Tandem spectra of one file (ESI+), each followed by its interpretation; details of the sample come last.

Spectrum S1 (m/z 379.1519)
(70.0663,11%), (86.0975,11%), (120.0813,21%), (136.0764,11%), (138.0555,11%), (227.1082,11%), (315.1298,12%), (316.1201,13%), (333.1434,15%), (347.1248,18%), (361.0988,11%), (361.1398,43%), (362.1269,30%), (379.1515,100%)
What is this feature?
Losses from the precursor: NH3 to 362.1269, CH4O to 347.1248. Ion formula probably C18H23N2O7+. (p = 0.64). Retention time: 219 s.

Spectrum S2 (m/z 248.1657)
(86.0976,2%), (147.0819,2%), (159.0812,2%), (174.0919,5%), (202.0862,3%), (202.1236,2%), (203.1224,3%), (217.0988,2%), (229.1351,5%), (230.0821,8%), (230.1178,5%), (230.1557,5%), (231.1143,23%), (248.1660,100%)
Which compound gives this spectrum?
Losses from the precursor: H2O to 230.1557. The ion is C15H22NO2+. Retention time: 217 s.

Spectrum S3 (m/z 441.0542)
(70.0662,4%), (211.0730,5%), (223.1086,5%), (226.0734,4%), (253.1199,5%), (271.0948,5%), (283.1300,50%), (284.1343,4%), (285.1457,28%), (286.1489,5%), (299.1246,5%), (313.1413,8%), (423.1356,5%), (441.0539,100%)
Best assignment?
Fragments with one fitting formula: 70.0662 C4H8N+. Retention time: 218 s.

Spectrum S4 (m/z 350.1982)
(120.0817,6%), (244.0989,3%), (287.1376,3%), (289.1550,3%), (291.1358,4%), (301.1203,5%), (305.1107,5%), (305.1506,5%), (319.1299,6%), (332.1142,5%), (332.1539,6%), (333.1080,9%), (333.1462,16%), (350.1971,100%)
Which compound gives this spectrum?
Fragments with one fitting formula: 120.0817 C8H10N+. Retention time: 214 s.

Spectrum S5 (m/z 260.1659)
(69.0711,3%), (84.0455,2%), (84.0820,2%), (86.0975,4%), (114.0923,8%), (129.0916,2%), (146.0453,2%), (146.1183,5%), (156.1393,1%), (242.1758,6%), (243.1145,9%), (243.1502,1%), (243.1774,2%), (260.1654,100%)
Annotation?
Ion formula probably C16H22NO2+. (p = 0.84). Retention time: 221 s.

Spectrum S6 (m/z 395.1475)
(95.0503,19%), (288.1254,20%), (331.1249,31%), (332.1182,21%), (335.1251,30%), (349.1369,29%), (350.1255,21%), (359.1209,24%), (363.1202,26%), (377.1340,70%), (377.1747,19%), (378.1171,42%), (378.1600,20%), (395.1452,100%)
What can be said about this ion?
Losses from the precursor: CH4O to 363.1202, CH3NO to 350.1255, C2H4O2 to 335.1251. Fragments with one fitting formula: 95.0503 C6H7O+. Ranked ion formulas (unconfirmed): C19H24FN2O4S+ (score 0.16, explains 91%). Retention time: 219 s.

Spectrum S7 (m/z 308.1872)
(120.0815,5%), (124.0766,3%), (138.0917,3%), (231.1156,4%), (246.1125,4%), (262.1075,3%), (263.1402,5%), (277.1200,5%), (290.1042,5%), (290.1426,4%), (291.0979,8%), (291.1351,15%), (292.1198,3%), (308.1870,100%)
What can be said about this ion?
The ion is C17H26NO4+. A better scan would help confirm this. Retention time: 220 s.

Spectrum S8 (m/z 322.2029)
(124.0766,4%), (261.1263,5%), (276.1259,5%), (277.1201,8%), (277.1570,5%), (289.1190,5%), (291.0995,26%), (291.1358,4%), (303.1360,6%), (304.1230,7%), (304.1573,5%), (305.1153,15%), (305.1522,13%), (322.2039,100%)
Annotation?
Ion formula probably C18H28NO4+. Retention time: 218 s.

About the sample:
Source given for the study: environmental samples
Study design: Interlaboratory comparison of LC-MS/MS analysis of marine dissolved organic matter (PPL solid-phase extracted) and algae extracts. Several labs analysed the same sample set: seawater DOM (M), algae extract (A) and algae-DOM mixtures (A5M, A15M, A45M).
Material: algae extract 45% in marine DOM
Method: laboratory 12
Extract: PPL solid-phase extraction
Dataset: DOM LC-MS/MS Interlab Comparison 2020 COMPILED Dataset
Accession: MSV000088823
